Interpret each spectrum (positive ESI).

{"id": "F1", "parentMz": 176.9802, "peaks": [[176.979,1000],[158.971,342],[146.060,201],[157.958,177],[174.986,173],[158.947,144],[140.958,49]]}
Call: Reads as inorganic or metal-containing ion. Retention 297 s.

{"id": "F2", "parentMz": 329.2432, "peaks": [[312.216,1000,"C17H30NO4+ (NH3 lost)"],[102.054,551,"C4H8NO2+"],[284.219,302,"C16H30NO3+ (CH3NO lost)"],[312.927,228],[102.079,101],[130.052,80],[276.907,80],[309.916,73],[314.220,73],[84.044,70,"C4H6NO+"],[183.174,61,"C12H23O+"],[215.890,57],[310.910,53],[294.279,52],[294.925,50],[291.080,48],[114.089,44],[103.061,43],[326.964,41],[306.896,40],[308.903,40],[148.081,40],[260.924,39],[170.964,38],[303.175,38],[313.205,36],[229.899,36],[167.020,35],[285.218,35],[269.908,34],[327.248,34],[284.278,34],[294.871,33],[327.218,32],[280.906,32],[258.891,31]]}
Call: [M+H]+ of C17H32N2O4; probably 5-amino-2-(dodecanoylamino)-5-oxopentanoic acid, CCCCCCCCCCCC(=O)NC(CCC(N)=O)C(=O)O or a near isomer. A better scan would help confirm this. Retention 301 s.
Chance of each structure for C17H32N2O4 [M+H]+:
78% 5-amino-2-(dodecanoylamino)-5-oxopentanoic acid, CCCCCCCCCCCC(=O)NC(CCC(N)=O)C(=O)O
22% other

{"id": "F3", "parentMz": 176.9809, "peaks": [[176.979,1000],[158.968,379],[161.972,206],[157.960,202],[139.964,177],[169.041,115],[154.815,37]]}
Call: Reads as inorganic or metal-containing ion. A better scan would help confirm this. Retention 305 s.

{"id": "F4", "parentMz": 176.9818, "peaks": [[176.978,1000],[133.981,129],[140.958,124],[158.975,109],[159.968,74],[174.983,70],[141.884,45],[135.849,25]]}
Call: Reads as inorganic or metal-containing ion. A better scan would help confirm this. Retention 306 s.

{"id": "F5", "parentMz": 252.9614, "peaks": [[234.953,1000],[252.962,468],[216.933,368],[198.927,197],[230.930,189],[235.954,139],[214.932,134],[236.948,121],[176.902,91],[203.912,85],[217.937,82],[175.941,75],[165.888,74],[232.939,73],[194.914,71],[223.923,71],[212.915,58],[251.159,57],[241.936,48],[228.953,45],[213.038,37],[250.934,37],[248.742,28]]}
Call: Reads as inorganic or metal-containing ion. A better scan would help confirm this. Retention 306 s.

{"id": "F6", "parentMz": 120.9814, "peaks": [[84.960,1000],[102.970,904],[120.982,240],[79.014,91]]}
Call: Reads as inorganic or metal-containing ion. A better scan would help confirm this. Retention 307 s.

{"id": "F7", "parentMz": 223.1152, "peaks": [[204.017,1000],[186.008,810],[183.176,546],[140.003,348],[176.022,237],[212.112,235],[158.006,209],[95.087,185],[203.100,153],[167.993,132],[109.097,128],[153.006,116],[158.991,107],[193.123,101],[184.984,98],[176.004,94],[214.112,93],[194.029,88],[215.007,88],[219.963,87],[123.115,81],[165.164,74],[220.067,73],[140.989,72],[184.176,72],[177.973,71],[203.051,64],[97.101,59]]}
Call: Not annotated. Retention 314 s.

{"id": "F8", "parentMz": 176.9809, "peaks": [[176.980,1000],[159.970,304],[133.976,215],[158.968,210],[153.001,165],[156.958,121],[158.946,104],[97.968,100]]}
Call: Reads as inorganic or metal-containing ion. A better scan would help confirm this. Retention 325 s.

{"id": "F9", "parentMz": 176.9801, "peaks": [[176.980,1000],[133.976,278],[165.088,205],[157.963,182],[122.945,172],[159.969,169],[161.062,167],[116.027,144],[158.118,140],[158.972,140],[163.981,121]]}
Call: Best ion formula, uncertain: C6H2NaO5+. This ion alone may not settle the call. Retention 329 s.

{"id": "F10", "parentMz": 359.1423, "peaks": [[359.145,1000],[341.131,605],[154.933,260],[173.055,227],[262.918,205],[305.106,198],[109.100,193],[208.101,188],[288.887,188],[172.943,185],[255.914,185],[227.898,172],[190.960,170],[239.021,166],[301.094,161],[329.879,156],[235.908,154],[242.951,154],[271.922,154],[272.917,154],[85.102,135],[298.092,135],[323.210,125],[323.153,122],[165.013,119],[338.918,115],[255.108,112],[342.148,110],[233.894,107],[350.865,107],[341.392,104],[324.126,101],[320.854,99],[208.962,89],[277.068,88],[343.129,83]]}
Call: Neutral losses: H2O to 341.131. Retention 330 s.

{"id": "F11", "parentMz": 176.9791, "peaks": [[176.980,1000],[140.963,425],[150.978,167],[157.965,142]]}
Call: Best ion formula, uncertain: C6H2NaO5+. This ion alone may not settle the call. Retention 331 s.

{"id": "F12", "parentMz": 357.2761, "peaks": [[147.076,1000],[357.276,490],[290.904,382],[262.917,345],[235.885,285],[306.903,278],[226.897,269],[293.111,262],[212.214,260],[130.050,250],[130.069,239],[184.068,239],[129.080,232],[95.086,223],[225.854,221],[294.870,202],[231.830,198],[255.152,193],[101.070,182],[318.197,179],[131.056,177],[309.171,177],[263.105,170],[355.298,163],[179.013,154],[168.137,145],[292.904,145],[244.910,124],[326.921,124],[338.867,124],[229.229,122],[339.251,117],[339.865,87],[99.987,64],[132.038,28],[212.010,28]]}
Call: Best ion formula, uncertain: C19H37N2O4+. A better scan would help confirm this. Much of the strong signal is not assigned to this ion. Retention 335 s.

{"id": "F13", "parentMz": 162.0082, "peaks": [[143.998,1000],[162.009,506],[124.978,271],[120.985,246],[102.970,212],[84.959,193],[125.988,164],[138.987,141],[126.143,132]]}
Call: Reads as inorganic or metal-containing ion. Retention 336 s.

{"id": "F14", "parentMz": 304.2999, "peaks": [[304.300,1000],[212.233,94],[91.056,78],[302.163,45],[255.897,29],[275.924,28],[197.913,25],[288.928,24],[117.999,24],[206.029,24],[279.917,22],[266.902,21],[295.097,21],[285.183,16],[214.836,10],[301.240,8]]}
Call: Best ion formula, uncertain: C21H38N+. Retention 340 s.

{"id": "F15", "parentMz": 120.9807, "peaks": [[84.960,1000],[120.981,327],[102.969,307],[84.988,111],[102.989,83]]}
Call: Likely calcium adduct ion: CaCH5O4+. A better scan would help confirm this. Retention 340 s.

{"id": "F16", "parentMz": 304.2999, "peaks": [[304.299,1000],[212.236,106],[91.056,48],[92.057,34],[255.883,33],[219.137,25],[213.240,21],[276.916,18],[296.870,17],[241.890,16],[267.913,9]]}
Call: Composition C21H38N+; not identified further. A better scan would help confirm this. Retention 341 s.

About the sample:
Organism: Homo sapiens
MS platform: maXis
Study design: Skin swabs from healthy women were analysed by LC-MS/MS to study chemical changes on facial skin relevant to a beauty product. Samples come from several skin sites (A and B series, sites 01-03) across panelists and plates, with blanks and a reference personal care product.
Method: C18 reverse phase, ESI positive, maXis
Material: facial skin swab
Clinical group: healthy
Extract: ethanol-water 1:1
Dataset: Shiseido skin samples
Tags: skin, beauty products
